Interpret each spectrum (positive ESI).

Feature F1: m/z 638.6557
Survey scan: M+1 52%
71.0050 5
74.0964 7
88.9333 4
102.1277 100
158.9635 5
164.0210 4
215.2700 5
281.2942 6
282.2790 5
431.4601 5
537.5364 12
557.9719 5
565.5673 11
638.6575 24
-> Ranked ion formulas (unconfirmed): C40H84N3O2+ (score 0.54, explains 61%). If C40H84N3O2+: peaks explained: 565.5673 C36H73N2O2+, 537.5364 C34H69N2O2+, 282.2790 C18H36NO+, 281.2942 C18H37N2+, 102.1277 C6H16N+, 74.0964 C4H12N+. Retention time: 21.1 min. Energy setting: 21.

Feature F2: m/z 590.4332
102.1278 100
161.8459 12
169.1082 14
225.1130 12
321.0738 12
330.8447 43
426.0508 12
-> Not annotated. The spectrum may be mixed. Retention time: 21.2 min. Energy setting: 21.

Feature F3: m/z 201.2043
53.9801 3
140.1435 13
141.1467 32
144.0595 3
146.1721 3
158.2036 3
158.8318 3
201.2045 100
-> Composition C12H26NO+; not identified further. The selected precursor is its M+1 isotope peak. Retention time: 21.2 min. Energy setting: 21.

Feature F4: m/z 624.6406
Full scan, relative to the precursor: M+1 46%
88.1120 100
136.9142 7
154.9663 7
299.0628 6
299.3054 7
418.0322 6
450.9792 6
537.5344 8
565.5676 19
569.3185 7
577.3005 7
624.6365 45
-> Losses from the precursor: C3H9N to 565.5676. Ranked ion formulas (unconfirmed): C39H82N3O2+ (score 0.45, explains 53%). Retention time: 21.2 min. Energy setting: 21.

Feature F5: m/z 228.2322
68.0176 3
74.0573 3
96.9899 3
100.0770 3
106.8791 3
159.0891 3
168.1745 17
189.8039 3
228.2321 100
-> Ion C14H30NO+, likely [M+H]+ of C14H29NO; structure open. Retention time: 21.2 min. Energy setting: 21.

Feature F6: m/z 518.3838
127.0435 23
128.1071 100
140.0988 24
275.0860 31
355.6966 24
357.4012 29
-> Tentative composition C31H52NO5+. Retention time: 21.2 min. Energy setting: 21.

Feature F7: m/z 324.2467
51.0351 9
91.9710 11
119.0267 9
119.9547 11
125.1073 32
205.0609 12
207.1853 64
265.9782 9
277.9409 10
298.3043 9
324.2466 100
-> Ranked ion formulas (unconfirmed): C18H34N3S+ (score 0.34, explains 43%). Retention time: 21.3 min. Energy setting: 21.

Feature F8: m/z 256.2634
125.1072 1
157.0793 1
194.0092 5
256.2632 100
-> Composition C16H34NO+; not identified further. Possibly formed in the source. The spectrum may be mixed. Retention time: 21.3 min. Energy setting: 21.

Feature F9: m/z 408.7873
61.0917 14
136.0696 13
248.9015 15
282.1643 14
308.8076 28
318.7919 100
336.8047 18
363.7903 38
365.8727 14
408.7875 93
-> Likely inorganic or metal-containing ion. Retention time: 21.3 min. Energy setting: 21.

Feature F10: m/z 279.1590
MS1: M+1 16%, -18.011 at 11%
57.0699 6 C4H9+
59.0491 2
71.0855 9 C5H11+
149.0232 100 C8H5O3+
167.0338 42 C8H7O4+
191.0702 2
209.0810 3
279.1587 7 C16H23O4+ precursor
-> [M+H]+ of C16H22O4; best candidate, uncertain: MEHP, CCCCC(CC)COC(=O)c1ccccc1C(=O)O. Likely class: Benzene and substituted derivatives. Retention time: 21.3 min. Energy setting: 21.
Candidates for C16H22O4 [M+H]+, with the chance of each: MEHP, CCCCC(CC)COC(=O)c1ccccc1C(=O)O (67%) | Octyl hydrogen phthalate, CCCCCCCCOC(=O)c1ccccc1C(=O)O (4%) | other (29%)

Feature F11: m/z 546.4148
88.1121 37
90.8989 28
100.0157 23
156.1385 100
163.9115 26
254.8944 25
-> Ranked ion formulas (unconfirmed): C33H56NO5+ (score 0.32, explains 58%). Retention time: 21.3 min. Energy setting: 21.

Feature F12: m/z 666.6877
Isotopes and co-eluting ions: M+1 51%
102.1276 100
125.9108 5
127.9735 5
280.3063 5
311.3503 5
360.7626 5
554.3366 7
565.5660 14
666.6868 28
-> Ranked ion formulas (unconfirmed): C42H88N3O2+ (score 0.10, explains 50%). Retention time: 21.3 min. Energy setting: 21.

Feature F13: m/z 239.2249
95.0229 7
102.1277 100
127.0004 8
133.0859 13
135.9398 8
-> No confident match or formula. Retention time: 21.3 min. Energy setting: 21.

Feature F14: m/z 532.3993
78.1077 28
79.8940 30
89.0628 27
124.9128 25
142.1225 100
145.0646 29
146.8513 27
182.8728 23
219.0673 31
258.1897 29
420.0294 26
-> Tentative composition C32H54NO5+. A better scan would help confirm this. Much of the strong signal is not assigned to this ion. The spectrum may be mixed. Retention time: 21.3 min. Energy setting: 21.

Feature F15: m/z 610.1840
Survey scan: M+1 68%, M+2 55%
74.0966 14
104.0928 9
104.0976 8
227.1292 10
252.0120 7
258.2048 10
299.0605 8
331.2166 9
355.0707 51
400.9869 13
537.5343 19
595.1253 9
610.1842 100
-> Likely siloxane background ion. A better scan would help confirm this. Retention time: 21.3 min. Energy setting: 21.

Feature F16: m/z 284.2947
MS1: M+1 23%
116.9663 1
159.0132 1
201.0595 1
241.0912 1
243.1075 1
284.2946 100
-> Tentative composition C18H38NO+. A better scan would help confirm this. Retention time: 21.4 min. Energy setting: 21.

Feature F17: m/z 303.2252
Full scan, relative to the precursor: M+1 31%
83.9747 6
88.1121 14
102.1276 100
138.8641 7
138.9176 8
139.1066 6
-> Unassigned. Retention time: 21.4 min. Energy setting: 21.

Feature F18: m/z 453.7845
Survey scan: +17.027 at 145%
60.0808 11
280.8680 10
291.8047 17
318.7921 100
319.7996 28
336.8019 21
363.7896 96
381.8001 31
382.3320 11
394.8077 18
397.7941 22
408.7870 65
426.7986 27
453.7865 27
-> Likely inorganic or metal-containing ion. Retention time: 21.4 min. Energy setting: 21.

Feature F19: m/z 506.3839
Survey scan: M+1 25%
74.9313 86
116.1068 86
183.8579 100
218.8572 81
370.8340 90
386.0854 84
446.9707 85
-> Tentative composition C30H52NO5+. A better scan would help confirm this. Much of the strong signal is not assigned to this ion. Retention time: 21.4 min. Energy setting: 21.

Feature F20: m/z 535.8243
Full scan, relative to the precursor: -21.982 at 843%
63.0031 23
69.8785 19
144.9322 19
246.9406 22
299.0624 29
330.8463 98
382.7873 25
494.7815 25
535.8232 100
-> Likely inorganic or metal-containing ion. Retention time: 21.4 min. Energy setting: 21.

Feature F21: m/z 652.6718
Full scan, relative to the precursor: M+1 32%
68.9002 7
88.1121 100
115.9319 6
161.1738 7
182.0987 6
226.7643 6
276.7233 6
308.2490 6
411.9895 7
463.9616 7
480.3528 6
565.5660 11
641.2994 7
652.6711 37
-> Ranked ion formulas (unconfirmed): C41H86N3O2+ (score 0.11, explains 38%). Retention time: 21.4 min. Energy setting: 21.

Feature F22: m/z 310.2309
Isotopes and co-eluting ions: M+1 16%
75.0050 1
90.9766 2
125.1073 26 C7H13N2+
149.8124 1
155.9193 1
207.1856 50 C13H23N2+
310.2312 100 C17H32N3S+ precursor
-> Tentative composition C17H32N3S+. Retention time: 21.5 min. Energy setting: 21.
Candidates for C17H31N3S [M+H]+, with the chance of each: N,N'-dicyclohexylthiomorpholine-4-carboximidamide, C1CCC(N=C(NC2CCCCC2)N2CCSCC2)CC1 (46%) | other (54%)

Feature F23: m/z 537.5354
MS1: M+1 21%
58.0696 3
257.8133 3
263.0220 3
281.2952 26 C18H37N2+
282.2792 48 C18H36NO+
299.3057 45 C18H39N2O+
340.2985 3
537.5350 100 C34H69N2O2+ precursor
-> [M+H]+ of C34H68N2O2; probably N-[2-(hexadecanoylamino)ethyl]hexadecanamide, CCCCCCCCCCCCCCCC(=O)NCCNC(=O)CCCCCCCCCCCCCCC or a near isomer. Likely class: Fatty Acyls. Retention time: 21.5 min. Energy setting: 21.
Candidates for C34H68N2O2 [M+H]+, with the chance of each: N-[2-(hexadecanoylamino)ethyl]hexadecanamide, CCCCCCCCCCCCCCCC(=O)NCCNC(=O)CCCCCCCCCCCCCCC (72%) | 2-hexyl-N-[2-(2-hexyldecanoylamino)ethyl]decanamide, CCCCCCCCC(CCCCCC)C(=O)NCCNC(=O)C(CCCCCC)CCCCCCCC (4%) | other (24%)

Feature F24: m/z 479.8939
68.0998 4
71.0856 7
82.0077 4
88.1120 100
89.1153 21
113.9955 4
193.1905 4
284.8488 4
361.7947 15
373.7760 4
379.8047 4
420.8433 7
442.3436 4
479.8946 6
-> No confident match or formula. The spectrum may be mixed. Retention time: 21.5 min. Energy setting: 21.

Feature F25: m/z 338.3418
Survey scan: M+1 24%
83.0854 1 C6H11+
97.1011 1 C7H13+
256.2631 7 C16H34NO+ loss of C6H10
303.3039 1 C22H39+ loss of H2O + NH3
321.3155 1 C22H41O+ loss of NH3
338.3415 100 C22H44NO+ precursor
-> Ion C22H44NO+, likely [M+H]+ of C22H43NO; structure open. Retention time: 21.5 min. Energy setting: 21.
Candidates for C22H43NO [M+H]+, with the chance of each: N-cyclohexylhexadecanamide, CCCCCCCCCCCCCCCC(=O)NC1CCCCC1 (11%) | other (89%)

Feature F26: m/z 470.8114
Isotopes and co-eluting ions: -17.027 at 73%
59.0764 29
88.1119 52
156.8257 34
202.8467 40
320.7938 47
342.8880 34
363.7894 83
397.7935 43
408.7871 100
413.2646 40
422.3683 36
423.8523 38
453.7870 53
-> Likely inorganic or metal-containing ion. Retention time: 21.5 min. Energy setting: 21.

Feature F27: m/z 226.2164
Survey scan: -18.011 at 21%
55.9146 2
67.9362 2
86.0965 4 C5H12N+
91.0428 2
92.0976 2
100.1121 7 C6H14N+
110.1252 2
126.1278 7 C8H16N+
166.1589 2 C11H20N+ loss of C3H8O
184.1704 3 C11H22NO+ loss of C3H6
202.1365 3
214.1503 2
221.0082 2
226.2165 100 C14H28NO+ precursor
-> Tentative composition C14H28NO+. A better scan would help confirm this. Retention time: 21.5 min. Energy setting: 21.

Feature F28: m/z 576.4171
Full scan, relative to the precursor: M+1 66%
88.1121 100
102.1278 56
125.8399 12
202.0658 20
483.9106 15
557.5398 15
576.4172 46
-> Unassigned. Retention time: 21.5 min. Energy setting: 21.

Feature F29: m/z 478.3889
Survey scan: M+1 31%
59.9170 3
71.0270 3
71.0856 8 C5H11+
79.0293 3
88.1120 100 C5H14N+
478.3879 12 C29H52NO4+ precursor
-> Tentative composition C29H52NO4+. Likely class: Steroids and steroid derivatives. Retention time: 21.5 min. Energy setting: 21.

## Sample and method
Organism or sample type: Homo sapiens; human cytomegalovirus
Acquired on: Thermo Orbitrap Exploris 240
Study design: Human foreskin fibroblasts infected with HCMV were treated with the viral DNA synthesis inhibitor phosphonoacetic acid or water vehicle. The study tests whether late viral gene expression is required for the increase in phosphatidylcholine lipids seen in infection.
This injection: dose: 100 ug/mL; material: cultured primary fibroblast cells; treatment: HCMV infection with phosphonoacetic acid; strain: primary human foreskin fibroblasts (HFF); method: positive mode, reversed phase C18; time: 72 hours post infection
Title: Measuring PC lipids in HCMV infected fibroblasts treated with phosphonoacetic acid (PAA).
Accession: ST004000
